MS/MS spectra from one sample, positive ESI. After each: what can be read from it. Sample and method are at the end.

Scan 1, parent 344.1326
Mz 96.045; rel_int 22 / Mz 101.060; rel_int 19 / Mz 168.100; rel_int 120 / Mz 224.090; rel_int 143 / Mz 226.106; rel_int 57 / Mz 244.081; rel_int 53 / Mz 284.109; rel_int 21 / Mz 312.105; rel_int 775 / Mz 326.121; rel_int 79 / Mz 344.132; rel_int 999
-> Best ion formula, uncertain: C13H23NNaO8+. A better scan would help confirm this. RT 410 s.
Peak assignments: 344.132: precursor; 326.121: C13H21NNaO7+ (H2O lost); 312.105: C12H19NNaO7+ (CH4O lost); 244.081: C10H14NO6+ (C3H9NaO2 lost); 226.106: C9H17NNaO4+ (C4H6O4 lost); 224.090: C9H15NNaO4+ (C4H8O4 lost); 168.100: C7H15NNaO2+ (C6H8O6 lost)

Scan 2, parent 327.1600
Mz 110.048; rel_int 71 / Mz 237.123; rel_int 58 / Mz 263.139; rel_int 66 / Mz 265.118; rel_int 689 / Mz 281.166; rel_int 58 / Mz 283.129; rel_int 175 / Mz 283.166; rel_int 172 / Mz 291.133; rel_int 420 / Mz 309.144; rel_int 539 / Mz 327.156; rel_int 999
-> Reads as calcium adduct ion (CaC14H27N2O4+). RT 420 s.

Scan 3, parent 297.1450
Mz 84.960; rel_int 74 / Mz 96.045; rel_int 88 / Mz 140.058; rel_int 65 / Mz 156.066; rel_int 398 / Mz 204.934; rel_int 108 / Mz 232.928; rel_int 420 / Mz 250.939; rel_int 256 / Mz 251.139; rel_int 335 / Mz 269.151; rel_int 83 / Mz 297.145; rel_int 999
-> C14H21N2O5+; most likely C14H20N2O5 as [M+H]+. No structure assigned. A better scan would help confirm this. RT 421 s.
Peak assignments: 297.145: precursor; 269.151: C13H21N2O4+ (CO lost); 251.139: C13H19N2O3+ (CH2O2 lost); 156.066: C7H10NO3+ (C7H11NO2 lost); 140.058: C6H8N2O2+•; 96.045: C5H6NO+

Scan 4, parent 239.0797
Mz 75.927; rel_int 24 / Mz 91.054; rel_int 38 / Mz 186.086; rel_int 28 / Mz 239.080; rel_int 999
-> Ion formula C12H12N2NaO2+; adduct and structure open. This ion alone may not settle the call. RT 423 s.

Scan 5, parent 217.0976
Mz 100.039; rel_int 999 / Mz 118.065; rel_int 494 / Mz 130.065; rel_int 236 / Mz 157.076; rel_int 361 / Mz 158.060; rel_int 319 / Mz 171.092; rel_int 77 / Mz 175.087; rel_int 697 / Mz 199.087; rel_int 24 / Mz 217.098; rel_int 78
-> [M+H]+ of C12H12N2O2, probably N-Acetyl-beta-oxotryptamine, CC(=O)NCC(=O)c1c[nH]c2ccccc12. Likely class: Indoles and derivatives. RT 423 s.
Candidates for C12H12N2O2 [M+H]+, with the chance of each: N-Acetyl-beta-oxotryptamine, CC(=O)NCC(=O)c1c[nH]c2ccccc12: 0.71; N-[(1S)-1-(1H-indol-3-yl)-2-oxoethyl]acetamide, CC(=O)NC(C=O)c1c[nH]c2ccccc12: 0.04; other: 0.25
Peak assignments: 217.098: precursor; 175.087: C10H11N2O+ (C2H2O lost); 171.092: C11H11N2+ (CH2O2 lost); 158.060: C10H8NO+ (piece *CC(=O)c1c[nH]c2ccccc12); 157.076: C10H9N2+ (C2H4O2 lost); 130.065: C9H8N+ indolylmethyl (quinolinium); 118.065: C8H8N+ (piece *c1c[nH]c2ccccc12); 100.039: C4H6NO2+ (piece *C(=O)CNC(C)=O)

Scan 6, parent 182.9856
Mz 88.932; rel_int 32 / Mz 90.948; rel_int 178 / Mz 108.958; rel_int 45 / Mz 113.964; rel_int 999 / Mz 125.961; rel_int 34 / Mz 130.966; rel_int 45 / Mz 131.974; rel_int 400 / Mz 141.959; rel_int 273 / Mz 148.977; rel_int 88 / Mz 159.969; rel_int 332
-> Likely inorganic or metal-containing ion. RT 425 s.

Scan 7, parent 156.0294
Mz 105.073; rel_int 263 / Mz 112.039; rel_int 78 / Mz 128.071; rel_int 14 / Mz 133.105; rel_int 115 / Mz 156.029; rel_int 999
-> Best ion formula, uncertain: C6H6NO4+. RT 430 s.

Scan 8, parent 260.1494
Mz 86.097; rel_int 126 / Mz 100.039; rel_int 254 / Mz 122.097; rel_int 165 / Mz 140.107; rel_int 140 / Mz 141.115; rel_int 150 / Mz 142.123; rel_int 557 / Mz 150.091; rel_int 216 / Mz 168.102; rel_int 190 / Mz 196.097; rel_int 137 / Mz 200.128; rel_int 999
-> C12H22NO5+; most likely C12H21NO5 as [M+H]+. No structure assigned. Likely class: Carboxylic acids and derivatives. RT 431 s.
Peak assignments: 200.128: C10H18NO3+ (C2H4O2 lost); 196.097: C10H14NO3+ (C2H8O2 lost); 168.102: C9H14NO2+ (C3H8O3 lost); 150.091: C9H12NO+ (C3H10O4 lost); 142.123: C8H16NO+ (C4H6O4 lost); 140.107: C8H14NO+ (C4H8O4 lost); 122.097: C8H12N+ (C4H10O5 lost); 100.039: C4H6NO2+ (C8H16O3 lost); 86.097: C5H12N+ (C7H10O5 lost)

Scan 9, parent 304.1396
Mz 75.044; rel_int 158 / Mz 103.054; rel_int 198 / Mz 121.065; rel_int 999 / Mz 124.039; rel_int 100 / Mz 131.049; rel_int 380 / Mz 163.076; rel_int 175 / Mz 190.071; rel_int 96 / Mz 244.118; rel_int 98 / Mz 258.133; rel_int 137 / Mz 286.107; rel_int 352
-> Best ion formula, uncertain: C13H22NO7+. RT 432 s.
Peak assignments: 258.133: C12H20NO5+ (CH2O2 lost); 244.118: C11H18NO5+ (C2H4O2 lost); 190.071: C7H12NO5+ (C6H10O2 lost); 163.076: C10H11O2+ (C3H11NO5 lost); 131.049: C9H7O+ (C4H15NO6 lost); 124.039: C6H6NO2+ (C7H16O5 lost); 121.065: C8H9O+ (C5H13NO6 lost); 103.054: C8H7+; 75.044: C3H7O2+

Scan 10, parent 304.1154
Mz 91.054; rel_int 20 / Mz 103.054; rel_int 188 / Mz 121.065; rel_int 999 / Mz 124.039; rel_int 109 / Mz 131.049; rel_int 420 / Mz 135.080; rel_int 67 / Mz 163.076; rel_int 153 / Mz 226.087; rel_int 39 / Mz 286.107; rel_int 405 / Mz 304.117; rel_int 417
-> Low-mass fragments fit 103.054 C8H7+. Tentative formulas, best first: C9H23NO8P+ (79% of fragment height); C14H19NNaO5+ (76% of fragment height). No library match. RT 434 s.

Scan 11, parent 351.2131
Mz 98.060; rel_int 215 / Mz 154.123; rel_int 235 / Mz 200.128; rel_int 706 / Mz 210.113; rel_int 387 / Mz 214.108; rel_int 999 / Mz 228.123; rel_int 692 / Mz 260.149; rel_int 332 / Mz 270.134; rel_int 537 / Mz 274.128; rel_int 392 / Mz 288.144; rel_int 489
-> Precursor loses C3H9NO2 to 260.149. Low-mass fragments fit 154.123 C9H16NO+. No formula scored well. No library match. RT 435 s.

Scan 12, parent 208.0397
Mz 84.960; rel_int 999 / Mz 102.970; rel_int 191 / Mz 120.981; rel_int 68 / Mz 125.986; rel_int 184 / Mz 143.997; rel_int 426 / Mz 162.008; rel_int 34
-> Reads as calcium adduct ion (CaC7H10N3O2+). RT 443 s.

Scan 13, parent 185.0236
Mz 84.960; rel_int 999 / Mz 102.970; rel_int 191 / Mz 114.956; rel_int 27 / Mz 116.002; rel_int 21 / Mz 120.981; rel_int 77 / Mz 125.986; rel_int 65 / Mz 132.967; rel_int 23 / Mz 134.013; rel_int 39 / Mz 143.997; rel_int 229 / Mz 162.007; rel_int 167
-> Reads as calcium adduct ion (CaC5H9N2O3+). RT 445 s.

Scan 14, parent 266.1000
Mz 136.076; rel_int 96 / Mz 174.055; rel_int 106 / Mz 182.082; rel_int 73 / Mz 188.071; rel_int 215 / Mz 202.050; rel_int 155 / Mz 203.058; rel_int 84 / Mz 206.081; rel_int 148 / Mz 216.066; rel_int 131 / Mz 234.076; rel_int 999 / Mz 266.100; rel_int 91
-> Best ion formula, uncertain: C13H16NO5+. RT 447 s.
Peak assignments: 266.100: precursor; 234.076: C12H12NO4+ (CH4O lost); 216.066: C12H10NO3+ (CH6O2 lost); 206.081: C11H12NO3+ (C2H4O2 lost); 202.050: C11H8NO3+ (C2H8O2 lost); 188.071: C11H10NO2+ (C2H6O3 lost); 182.082: C9H12NO3+ (C4H4O2 lost); 174.055: C10H8NO2+ (C3H8O3 lost); 136.076: C8H10NO+ (C5H6O4 lost)

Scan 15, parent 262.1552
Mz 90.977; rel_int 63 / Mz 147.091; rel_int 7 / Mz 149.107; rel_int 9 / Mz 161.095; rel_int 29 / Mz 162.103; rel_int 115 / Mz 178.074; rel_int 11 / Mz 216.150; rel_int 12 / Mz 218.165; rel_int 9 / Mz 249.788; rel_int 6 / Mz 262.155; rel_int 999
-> Best ion formula, uncertain: C14H20N3O2+. RT 450 s.
Candidates for C14H19N3O2 [M+H]+, with the chance of each: 5-(2-amino-5,6-dimethyl-1H-benzimidazol-1-yl)pentanoic acid, Cc1cc2nc(N)n(CCCCC(=O)O)c2cc1C: 0.28; other: 0.72
Peak assignments: 262.155: precursor; 218.165: C13H20N3+ (CO2 lost); 216.150: C13H18N3+ (CH2O2 lost); 162.103: C9H12N3+ (C5H8O2 lost); 161.095: C9H11N3+•; 149.107: C9H13N2+ (C5H7NO2 lost); 147.091: C9H11N2+ (C5H9NO2 lost)

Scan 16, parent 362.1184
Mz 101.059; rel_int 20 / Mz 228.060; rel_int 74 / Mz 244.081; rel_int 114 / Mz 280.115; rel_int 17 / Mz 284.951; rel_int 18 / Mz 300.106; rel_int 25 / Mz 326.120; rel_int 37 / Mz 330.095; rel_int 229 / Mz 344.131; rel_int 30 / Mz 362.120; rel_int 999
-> Tentative formulas, best first: C13H20N3O9+ (80% of fragment height). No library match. RT 452 s.

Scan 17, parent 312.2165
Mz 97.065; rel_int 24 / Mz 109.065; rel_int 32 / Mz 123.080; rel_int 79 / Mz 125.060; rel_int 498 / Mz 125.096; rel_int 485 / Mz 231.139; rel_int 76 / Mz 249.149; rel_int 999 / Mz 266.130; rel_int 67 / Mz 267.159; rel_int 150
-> C17H30NO4+; most likely C17H26O4 as [M+NH4]+. No structure assigned. RT 454 s.
Peak assignments: 267.159: C15H23O4+ (C2H7N lost); 249.149: C15H21O3+ (C2H9NO lost); 231.139: C15H19O2+ (C2H11NO2 lost); 125.096: C8H13O+ (C9H17NO3 lost); 125.060: C7H9O2+ (C10H21NO2 lost); 123.080: C8H11O+ (C9H19NO3 lost)

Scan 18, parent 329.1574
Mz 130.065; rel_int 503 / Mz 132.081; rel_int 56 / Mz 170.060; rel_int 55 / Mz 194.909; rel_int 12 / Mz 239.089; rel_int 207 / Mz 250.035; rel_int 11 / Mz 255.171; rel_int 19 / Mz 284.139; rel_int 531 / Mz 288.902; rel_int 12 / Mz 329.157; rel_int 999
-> Best ion formula, uncertain: C14H26NaO7+. A better scan would help confirm this. RT 455 s.

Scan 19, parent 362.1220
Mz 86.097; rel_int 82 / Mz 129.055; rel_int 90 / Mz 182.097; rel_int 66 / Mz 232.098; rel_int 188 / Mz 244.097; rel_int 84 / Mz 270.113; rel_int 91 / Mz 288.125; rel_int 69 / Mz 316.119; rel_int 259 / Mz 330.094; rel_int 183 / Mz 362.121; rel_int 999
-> Low-mass fragments fit 86.097 C5H12N+. No formula scored well. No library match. RT 468 s.

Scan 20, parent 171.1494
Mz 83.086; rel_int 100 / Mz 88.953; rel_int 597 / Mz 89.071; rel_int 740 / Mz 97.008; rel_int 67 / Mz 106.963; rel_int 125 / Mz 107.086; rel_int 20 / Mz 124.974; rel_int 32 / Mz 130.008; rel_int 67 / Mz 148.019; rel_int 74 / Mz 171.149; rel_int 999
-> C9H19N2O+; most likely C9H18N2O as [M+H]+. No structure assigned. RT 478 s.
Peak assignments: 171.149: precursor; 89.071: C3H9N2O+ (C6H10 lost); 83.086: C6H11+ (C3H8N2O lost)

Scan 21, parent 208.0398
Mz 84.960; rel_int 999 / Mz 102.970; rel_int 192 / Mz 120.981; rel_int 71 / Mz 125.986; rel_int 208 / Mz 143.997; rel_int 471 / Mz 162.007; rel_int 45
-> Reads as calcium adduct ion (CaC7H10N3O2+). RT 480 s.

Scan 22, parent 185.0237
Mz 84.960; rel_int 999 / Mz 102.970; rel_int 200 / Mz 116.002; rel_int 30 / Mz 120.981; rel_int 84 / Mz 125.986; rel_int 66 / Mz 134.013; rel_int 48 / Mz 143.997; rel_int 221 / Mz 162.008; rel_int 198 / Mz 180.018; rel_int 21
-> Reads as calcium adduct ion (CaC5H9N2O3+). RT 499 s.

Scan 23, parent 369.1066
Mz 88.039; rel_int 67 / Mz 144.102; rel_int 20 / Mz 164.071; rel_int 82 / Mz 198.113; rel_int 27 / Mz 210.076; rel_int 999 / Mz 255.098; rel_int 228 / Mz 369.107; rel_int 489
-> C17H18N2NaO6+; most likely C17H18N2O6 as [M+Na]+. No structure assigned. This ion alone may not settle the call. RT 504 s.
Peak assignments: 369.107: precursor; 210.076: C10H12NO4+ (C7H6NNaO2 lost); 164.071: C9H10NO2+; 88.039: C3H6NO2+

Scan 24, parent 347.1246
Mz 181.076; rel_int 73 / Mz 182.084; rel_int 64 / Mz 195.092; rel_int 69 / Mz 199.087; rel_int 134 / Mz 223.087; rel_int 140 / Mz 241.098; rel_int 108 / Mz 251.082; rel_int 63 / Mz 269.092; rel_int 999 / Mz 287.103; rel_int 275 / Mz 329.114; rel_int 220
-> C17H19N2O6+; most likely C17H18N2O6 as [M+H]+. No structure assigned. RT 508 s.
Candidates for C17H18N2O6 [M+H]+, with the chance of each: COC(=O)C(O)C(O)c1cc2c([nH]c3ccccc32)c(C(O)CO)n1 (in silico): 0.12; other: 0.88
Peak assignments: 329.114: C17H17N2O5+ (H2O lost); 287.103: C15H15N2O4+ (C2H4O2 lost); 269.092: C15H13N2O3+ (C2H6O3 lost); 251.082: C15H11N2O2+ (C2H8O4 lost); 241.098: C14H13N2O2+ (C3H6O4 lost); 223.087: C14H11N2O+ (C3H8O5 lost); 199.087: C12H11N2O+ (C5H8O5 lost); 195.092: C13H11N2+ (C4H8O6 lost); 181.076: C12H9N2+ (C5H10O6 lost)

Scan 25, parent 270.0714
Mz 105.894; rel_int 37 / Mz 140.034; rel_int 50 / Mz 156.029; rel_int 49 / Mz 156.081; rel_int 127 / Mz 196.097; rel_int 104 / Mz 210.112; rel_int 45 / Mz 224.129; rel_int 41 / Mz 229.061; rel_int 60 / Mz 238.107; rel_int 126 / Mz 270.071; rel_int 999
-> Low-mass fragments fit 156.081 C11H10N+, 140.034 C6H6NO3+. No formula scored well. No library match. RT 519 s.

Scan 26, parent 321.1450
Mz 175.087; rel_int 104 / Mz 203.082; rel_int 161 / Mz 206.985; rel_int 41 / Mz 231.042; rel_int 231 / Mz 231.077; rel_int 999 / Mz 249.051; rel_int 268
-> C16H21N2O5+; most likely C16H20N2O5 as [M+H]+. No structure assigned. Likely class: Carboxylic acids and derivatives. RT 520 s.
Peak assignments: 249.051: C11H9N2O5+ (C5H12 lost); 231.077: C12H11N2O3+ (C4H10O2 lost); 203.082: C11H11N2O2+ (C5H10O3 lost); 175.087: C10H11N2O+ (C6H10O4 lost)

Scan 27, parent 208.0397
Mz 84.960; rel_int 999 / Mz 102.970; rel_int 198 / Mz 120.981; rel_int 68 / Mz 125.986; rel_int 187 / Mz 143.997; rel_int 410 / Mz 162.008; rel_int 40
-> Reads as calcium adduct ion (CaC7H10N3O2+). RT 525 s.

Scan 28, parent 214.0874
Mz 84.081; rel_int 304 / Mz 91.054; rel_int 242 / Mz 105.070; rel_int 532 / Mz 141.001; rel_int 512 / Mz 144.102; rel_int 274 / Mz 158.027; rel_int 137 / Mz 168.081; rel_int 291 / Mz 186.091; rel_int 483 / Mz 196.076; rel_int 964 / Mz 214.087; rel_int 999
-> C13H12NO2+; most likely C13H11NO2 as [M+H]+. No structure assigned. RT 531 s.
Peak assignments: 214.087: precursor; 196.076: C13H10NO+ (H2O lost); 186.091: C12H12NO+ (CO lost); 168.081: C12H10N+ (CH2O2 lost); 105.070: C8H9+ (C5H3NO2 lost); 91.054: C7H7+ (C6H5NO2 lost)

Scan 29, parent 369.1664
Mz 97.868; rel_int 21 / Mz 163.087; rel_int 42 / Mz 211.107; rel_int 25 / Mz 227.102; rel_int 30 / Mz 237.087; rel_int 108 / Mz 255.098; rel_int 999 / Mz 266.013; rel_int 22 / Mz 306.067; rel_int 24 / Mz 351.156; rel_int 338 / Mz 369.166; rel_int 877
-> Best ion formula, uncertain: C17H25N2O7+. A better scan would help confirm this. RT 532 s.
Peak assignments: 369.166: precursor; 351.156: C17H23N2O6+ (H2O lost); 255.098: C11H15N2O5+ (C6H10O2 lost); 237.087: C11H13N2O4+ (C6H12O3 lost); 163.087: C9H11N2O+

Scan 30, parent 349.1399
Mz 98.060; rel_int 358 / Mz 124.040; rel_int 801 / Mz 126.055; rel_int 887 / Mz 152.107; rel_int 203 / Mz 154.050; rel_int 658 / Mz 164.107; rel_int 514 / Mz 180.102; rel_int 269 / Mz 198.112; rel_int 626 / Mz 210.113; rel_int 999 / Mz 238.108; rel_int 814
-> Best ion formula, uncertain: C17H21N2O6+. RT 538 s.
Peak assignments: 238.108: C12H16NO4+ (C5H5NO2 lost); 210.113: C11H16NO3+ (C6H5NO3 lost); 198.112: C10H16NO3+ (C7H5NO3 lost); 180.102: C10H14NO2+ (C7H7NO4 lost); 164.107: C10H14NO+ (C7H7NO5 lost); 154.050: C7H8NO3+ (C10H13NO3 lost); 152.107: C9H14NO+ (C8H7NO5 lost); 126.055: C6H8NO2+; 124.040: C6H6NO2+; 98.060: C5H8NO+

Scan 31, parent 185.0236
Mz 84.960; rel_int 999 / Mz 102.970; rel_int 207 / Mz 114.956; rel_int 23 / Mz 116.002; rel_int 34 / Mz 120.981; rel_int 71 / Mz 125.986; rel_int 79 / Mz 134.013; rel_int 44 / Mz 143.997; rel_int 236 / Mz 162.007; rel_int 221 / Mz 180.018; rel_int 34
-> Reads as calcium adduct ion (CaC5H9N2O3+). RT 546 s.

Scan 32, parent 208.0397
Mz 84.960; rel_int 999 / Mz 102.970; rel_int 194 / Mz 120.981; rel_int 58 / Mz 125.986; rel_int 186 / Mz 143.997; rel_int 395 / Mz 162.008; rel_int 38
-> Reads as calcium adduct ion (CaC7H10N3O2+). RT 556 s.

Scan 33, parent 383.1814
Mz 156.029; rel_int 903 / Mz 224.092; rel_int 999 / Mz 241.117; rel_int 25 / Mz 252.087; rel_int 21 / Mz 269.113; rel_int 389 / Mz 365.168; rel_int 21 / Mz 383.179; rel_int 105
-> Tentative formulas, best first: C18H27N2O7+ (89% of fragment height). Top candidate: [M+H]+ of C18H26N2O7. Under C18H27N2O7+: fragment formulas: 269.113 C12H17N2O5+, 224.092 C11H14NO4+, 156.029 C6H6NO4+. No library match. RT 566 s.

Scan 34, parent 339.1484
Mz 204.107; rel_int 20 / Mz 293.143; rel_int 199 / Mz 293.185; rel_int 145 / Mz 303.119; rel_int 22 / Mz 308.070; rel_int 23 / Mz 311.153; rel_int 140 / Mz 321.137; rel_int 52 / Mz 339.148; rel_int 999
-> Precursor loses H2O to 321.137, CO to 311.153, CH2O2 to 293.143. No formula scored well. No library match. RT 582 s.

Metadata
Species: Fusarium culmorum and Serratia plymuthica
MS platform: Q-Exactive
Preparation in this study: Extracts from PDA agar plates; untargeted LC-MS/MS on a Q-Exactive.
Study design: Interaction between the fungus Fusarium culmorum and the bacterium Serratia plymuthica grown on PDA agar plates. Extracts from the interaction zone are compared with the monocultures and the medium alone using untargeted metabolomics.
Sample: medium: PDA agar; treatment: co-culture interaction zone
Study: Fusarium - Serratia Interaction
